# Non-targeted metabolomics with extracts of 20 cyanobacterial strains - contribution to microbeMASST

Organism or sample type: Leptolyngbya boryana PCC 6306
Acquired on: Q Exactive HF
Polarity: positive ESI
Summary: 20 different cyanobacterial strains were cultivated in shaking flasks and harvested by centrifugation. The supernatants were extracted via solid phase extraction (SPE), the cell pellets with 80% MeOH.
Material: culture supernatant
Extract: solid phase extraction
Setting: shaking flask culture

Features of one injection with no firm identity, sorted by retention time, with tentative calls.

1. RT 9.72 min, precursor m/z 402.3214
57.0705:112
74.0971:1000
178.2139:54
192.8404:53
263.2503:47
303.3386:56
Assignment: Assigned ions: 74.0971 C4H12N+, 57.0705 C4H9+. Best ion formula, uncertain: C22H44NO5+.

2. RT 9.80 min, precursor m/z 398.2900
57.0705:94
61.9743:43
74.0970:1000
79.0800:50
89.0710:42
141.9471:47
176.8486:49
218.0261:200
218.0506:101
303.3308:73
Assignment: By mass alone: 74.0970 C4H12N+, 57.0705 C4H9+. Candidate ion formulas, none certain: C22H40NO5+ (score 0.49, explains 38%). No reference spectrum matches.

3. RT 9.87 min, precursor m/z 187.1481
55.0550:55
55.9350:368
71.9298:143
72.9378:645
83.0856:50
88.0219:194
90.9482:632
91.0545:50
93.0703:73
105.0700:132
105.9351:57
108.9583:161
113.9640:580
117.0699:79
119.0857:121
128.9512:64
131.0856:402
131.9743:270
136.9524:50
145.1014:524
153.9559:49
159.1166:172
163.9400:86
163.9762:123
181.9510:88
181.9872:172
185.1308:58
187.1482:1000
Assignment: Precursor loses C2H4 to 159.1166, C3H6 to 145.1014, C4H8 to 131.0856, C5H8 to 119.0857. Best ion formula, uncertain: C14H19+. May be an in-source fragment. Much of the strong signal is not assigned to this ion.

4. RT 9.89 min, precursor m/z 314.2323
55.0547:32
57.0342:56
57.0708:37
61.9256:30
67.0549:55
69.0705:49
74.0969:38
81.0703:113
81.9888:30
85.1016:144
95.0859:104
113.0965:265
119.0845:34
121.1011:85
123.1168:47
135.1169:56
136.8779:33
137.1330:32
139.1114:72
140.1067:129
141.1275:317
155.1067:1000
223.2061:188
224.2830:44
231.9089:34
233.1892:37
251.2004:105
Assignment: Main product ions: 223.2061 C15H27O+, 155.1067 C9H15O2+, 141.1275 C9H17O+, 113.0965 C7H13O+. Best ion formula, uncertain: C17H32NO4+.

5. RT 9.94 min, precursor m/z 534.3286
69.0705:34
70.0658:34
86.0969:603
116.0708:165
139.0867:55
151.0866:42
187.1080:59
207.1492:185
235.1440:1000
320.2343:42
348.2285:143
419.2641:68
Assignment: By mass alone: 139.0867 C7H11N2O+, 116.0708 C5H10NO2+, 86.0969 C5H12N+. Possible markers: 86.0969 (leucine or isoleucine immonium). Candidate ion formulas, none certain: C27H44N5O6+ (score 0.25, explains 90%). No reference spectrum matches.

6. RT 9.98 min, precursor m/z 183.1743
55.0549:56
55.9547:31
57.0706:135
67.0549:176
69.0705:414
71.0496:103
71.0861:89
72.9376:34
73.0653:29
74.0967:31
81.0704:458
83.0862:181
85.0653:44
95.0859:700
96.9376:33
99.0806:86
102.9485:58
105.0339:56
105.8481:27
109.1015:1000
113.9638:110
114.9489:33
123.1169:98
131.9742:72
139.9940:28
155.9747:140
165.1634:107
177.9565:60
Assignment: Precursor loses H2O to 165.1634. Assigned ions: 109.1015 C8H13+, 95.0859 C7H11+, 83.0862 C6H11+, 81.0704 C6H9+, 69.0705 C5H9+, 67.0549 C5H7+. Ion C12H23O+, likely [M+H]+ of C12H22O; structure open.

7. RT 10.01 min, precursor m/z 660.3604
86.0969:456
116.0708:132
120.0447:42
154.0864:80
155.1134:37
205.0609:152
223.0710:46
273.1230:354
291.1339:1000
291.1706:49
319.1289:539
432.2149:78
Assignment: By mass alone: 154.0864 C8H12NO2+, 116.0708 C5H10NO2+, 86.0969 C5H12N+. Possible markers: 86.0969 (leucine or isoleucine immonium). No formula scored well. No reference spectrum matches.

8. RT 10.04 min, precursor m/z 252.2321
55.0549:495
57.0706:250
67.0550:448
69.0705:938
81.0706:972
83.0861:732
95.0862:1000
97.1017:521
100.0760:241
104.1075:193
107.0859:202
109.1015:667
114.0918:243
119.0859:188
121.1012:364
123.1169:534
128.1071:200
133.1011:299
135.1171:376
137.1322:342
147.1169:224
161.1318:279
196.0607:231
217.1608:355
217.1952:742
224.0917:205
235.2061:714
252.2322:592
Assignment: Precursor loses NH3 to 235.2061, H2O + NH3 to 217.1952. Peaks explained: 95.0862 C7H11+, 81.0706 C6H9+, 69.0705 C5H9+. Tentatively the lipid FA 16:2 amide (C16H29NO, [M+H]+).

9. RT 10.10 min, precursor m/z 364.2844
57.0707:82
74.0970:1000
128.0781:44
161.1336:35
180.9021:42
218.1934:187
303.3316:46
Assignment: Main product ions: 74.0970 C4H12N+, 57.0707 C4H9+. Best ion formula, uncertain: C22H38NO3+.

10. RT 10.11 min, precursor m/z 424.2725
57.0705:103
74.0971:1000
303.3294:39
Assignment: By mass alone: 74.0971 C4H12N+. Candidate ion formulas, none certain: C20H42NO6S+ (score 0.17, explains 56%). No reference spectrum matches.

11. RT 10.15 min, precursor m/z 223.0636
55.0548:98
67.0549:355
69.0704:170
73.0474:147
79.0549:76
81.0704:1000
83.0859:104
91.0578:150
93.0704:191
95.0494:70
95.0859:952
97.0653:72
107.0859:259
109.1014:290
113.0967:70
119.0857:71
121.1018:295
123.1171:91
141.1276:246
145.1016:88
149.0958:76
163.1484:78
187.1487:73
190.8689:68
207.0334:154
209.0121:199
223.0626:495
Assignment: By mass alone: 107.0859 C8H11+, 95.0859 C7H11+, 93.0704 C7H9+, 81.0704 C6H9+, 67.0549 C5H7+. No formula scored well. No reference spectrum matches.

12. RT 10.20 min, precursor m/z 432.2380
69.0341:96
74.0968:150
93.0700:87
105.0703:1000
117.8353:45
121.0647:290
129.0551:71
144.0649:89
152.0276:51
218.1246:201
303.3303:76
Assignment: Fragments: 121.0647 C8H9O+, 105.0703 C8H9+, 74.0968 C4H12N+. Best ion formula, uncertain: C24H34NO6+.

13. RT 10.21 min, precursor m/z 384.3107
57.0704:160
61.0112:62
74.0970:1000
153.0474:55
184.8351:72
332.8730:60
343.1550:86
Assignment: Main product ions: 74.0970 C4H12N+, 57.0704 C4H9+. Best ion formula, uncertain: C22H42NO4+.

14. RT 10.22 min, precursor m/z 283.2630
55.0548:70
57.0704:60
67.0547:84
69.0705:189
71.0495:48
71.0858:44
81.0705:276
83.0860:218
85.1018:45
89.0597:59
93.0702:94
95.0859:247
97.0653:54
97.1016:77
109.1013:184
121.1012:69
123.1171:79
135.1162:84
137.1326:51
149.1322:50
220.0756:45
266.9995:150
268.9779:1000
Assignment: Peaks explained: 95.0859 C7H11+, 81.0705 C6H9+. Composition C18H35O2+; not identified further. Much of the strong signal is not assigned to this ion.

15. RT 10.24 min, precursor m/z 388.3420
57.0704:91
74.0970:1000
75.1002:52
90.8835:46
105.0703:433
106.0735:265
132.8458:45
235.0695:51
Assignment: Fragment formulas: 105.0703 C8H9+, 74.0970 C4H12N+, 57.0704 C4H9+. Best ion formula, uncertain: C22H46NO4+.
